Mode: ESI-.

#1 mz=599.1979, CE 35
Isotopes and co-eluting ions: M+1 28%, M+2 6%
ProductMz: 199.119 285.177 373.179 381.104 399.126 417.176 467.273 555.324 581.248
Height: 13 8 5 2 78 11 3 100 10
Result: Best ion formula, uncertain: C27H35O15-. A better scan would help confirm this. Much of the strong signal is not assigned to this ion. RT 51.8 min.

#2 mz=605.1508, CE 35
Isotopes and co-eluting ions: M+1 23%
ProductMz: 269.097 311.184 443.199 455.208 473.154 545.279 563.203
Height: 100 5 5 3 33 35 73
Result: Best ion formula, uncertain: C28H29O15-. A better scan would help confirm this. Much of the strong signal is not assigned to this ion. RT 51.8 min.

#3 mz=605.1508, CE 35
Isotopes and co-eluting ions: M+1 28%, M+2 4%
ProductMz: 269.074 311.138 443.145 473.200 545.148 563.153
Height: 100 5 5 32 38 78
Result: Best ion formula, uncertain: C28H29O15-. A better scan would help confirm this. Much of the strong signal is not assigned to this ion. RT 51.8 min.

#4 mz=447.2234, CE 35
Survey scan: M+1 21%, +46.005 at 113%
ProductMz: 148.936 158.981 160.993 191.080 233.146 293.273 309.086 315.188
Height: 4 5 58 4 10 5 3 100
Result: Best ion formula, uncertain: C21H35O10-. This ion alone may not settle the call. Much of the strong signal is not assigned to this ion. RT 51.9 min.

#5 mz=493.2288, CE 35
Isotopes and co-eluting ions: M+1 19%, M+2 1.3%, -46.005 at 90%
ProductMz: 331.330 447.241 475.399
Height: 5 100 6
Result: Best ion formula, uncertain: C22H37O12-. A better scan would help confirm this. Much of the strong signal is not assigned to this ion. RT 52.0 min.

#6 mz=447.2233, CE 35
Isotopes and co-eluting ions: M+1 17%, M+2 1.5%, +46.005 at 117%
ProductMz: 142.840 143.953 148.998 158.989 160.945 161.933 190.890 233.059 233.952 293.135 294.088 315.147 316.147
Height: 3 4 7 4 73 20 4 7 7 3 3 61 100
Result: Best ion formula, uncertain: C21H35O10-. This ion alone may not settle the call. Much of the strong signal is not assigned to this ion. RT 52.0 min.

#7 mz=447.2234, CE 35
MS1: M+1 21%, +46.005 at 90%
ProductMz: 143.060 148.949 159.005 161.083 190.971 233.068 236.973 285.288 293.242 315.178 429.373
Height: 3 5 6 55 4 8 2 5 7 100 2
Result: Best ion formula, uncertain: C21H35O10-. This ion alone may not settle the call. Much of the strong signal is not assigned to this ion. RT 51.9 min.

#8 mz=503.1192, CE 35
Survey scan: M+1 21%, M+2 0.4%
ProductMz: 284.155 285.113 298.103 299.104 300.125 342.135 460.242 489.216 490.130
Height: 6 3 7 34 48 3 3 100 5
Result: Best ion formula, uncertain: C24H23O12-. A better scan would help confirm this. Much of the strong signal is not assigned to this ion. RT 51.4 min.

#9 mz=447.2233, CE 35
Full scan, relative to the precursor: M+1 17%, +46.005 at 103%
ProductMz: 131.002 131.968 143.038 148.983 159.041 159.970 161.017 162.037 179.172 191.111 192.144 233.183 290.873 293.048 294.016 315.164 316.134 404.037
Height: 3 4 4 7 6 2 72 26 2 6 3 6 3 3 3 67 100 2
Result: Best ion formula, uncertain: C21H35O10-. This ion alone may not settle the call. RT 52.0 min.

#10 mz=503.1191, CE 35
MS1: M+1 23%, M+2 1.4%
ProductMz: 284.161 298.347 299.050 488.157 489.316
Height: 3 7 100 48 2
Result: Best ion formula, uncertain: C24H23O12-. A better scan would help confirm this. Much of the strong signal is not assigned to this ion. RT 51.5 min.

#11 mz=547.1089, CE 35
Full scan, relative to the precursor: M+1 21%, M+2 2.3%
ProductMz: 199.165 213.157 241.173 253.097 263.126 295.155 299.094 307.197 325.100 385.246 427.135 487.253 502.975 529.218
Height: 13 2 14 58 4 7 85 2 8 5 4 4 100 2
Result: Best ion formula, uncertain: C25H23O14-. A better scan would help confirm this. Much of the strong signal is not assigned to this ion. RT 51.6 min.

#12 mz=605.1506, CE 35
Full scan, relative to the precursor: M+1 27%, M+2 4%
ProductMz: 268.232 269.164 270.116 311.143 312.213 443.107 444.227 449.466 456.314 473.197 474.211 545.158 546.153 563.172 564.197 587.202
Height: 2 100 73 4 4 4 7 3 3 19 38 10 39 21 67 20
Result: Best ion formula, uncertain: C28H29O15-. A better scan would help confirm this. Much of the strong signal is not assigned to this ion. RT 52.0 min.

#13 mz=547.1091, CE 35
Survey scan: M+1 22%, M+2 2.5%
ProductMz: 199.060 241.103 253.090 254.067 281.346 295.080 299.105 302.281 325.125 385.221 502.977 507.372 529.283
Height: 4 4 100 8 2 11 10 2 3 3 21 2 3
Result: Best ion formula, uncertain: C25H23O14-. A better scan would help confirm this. Much of the strong signal is not assigned to this ion. RT 51.4 min.

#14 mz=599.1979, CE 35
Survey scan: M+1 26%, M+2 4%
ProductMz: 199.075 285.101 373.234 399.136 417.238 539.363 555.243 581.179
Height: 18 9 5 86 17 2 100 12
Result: Best ion formula, uncertain: C27H35O15-. A better scan would help confirm this. Much of the strong signal is not assigned to this ion. RT 51.8 min.

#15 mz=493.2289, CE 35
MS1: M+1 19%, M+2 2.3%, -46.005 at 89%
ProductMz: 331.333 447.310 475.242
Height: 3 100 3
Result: Best ion formula, uncertain: C22H37O12-. A better scan would help confirm this. Much of the strong signal is not assigned to this ion. RT 51.9 min.

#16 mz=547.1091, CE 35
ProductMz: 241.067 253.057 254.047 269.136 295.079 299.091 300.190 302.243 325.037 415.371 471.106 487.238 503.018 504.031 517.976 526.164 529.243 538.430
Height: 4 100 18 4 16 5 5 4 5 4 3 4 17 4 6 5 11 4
label: - [C8H13O9-] - - - [C17H15O5-] - - - - - - - - - - - -
Result: Best ion formula, uncertain: C25H23O14-. RT 51.4 min.

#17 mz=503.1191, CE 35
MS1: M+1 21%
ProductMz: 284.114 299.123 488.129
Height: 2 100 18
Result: Best ion formula, uncertain: C24H23O12-. A better scan would help confirm this. Much of the strong signal is not assigned to this ion. RT 51.5 min.

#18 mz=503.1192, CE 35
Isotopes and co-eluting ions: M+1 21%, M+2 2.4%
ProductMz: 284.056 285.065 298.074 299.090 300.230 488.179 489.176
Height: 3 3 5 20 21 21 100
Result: Best ion formula, uncertain: C24H23O12-. A better scan would help confirm this. Much of the strong signal is not assigned to this ion. RT 51.4 min.

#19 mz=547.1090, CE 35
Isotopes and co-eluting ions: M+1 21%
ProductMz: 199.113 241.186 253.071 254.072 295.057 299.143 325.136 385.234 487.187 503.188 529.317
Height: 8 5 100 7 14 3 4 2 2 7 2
label: [C14H15O-] - [C12H13O6-] - - - - - - - -
Result: Best ion formula, uncertain: C25H23O14-. A better scan would help confirm this. RT 51.4 min.

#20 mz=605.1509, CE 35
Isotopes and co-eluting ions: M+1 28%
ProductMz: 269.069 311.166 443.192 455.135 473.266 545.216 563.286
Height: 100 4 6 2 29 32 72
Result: Best ion formula, uncertain: C28H29O15-. A better scan would help confirm this. Much of the strong signal is not assigned to this ion. RT 51.4 min.

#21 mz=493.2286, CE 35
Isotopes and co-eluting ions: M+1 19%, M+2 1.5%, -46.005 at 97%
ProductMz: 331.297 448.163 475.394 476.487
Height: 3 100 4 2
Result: Best ion formula, uncertain: C22H37O12-. A better scan would help confirm this. Much of the strong signal is not assigned to this ion. RT 52.0 min.

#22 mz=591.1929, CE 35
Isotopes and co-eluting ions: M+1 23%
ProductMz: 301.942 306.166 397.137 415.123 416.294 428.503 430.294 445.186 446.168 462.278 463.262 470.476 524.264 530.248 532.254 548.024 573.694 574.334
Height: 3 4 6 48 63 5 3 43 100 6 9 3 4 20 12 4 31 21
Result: Best ion formula, uncertain: C25H35O16-. RT 51.7 min.

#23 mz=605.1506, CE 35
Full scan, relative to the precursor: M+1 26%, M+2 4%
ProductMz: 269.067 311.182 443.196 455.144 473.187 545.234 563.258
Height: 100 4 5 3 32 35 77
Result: Best ion formula, uncertain: C28H29O15-. A better scan would help confirm this. Much of the strong signal is not assigned to this ion. RT 51.4 min.

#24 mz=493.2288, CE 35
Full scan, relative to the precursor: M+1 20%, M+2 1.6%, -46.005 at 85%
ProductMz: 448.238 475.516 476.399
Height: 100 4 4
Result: Best ion formula, uncertain: C22H37O12-. A better scan would help confirm this. Much of the strong signal is not assigned to this ion. RT 52.0 min.

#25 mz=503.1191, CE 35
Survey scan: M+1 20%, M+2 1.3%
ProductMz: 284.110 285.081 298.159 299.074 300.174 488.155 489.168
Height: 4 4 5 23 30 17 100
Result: Best ion formula, uncertain: C24H23O12-. A better scan would help confirm this. Much of the strong signal is not assigned to this ion. RT 51.4 min.

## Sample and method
Listed for the study as a whole: Petroselinum crispum, blank sample
Acquired on: LTQ-FT (Thermo Fisher Scientific)
Sample: cultivar: Paramount; organism: Petroselinum crispum; treatment: greenhouse grown; tissue: shoot
Dataset: LC-MS analysis of parsley
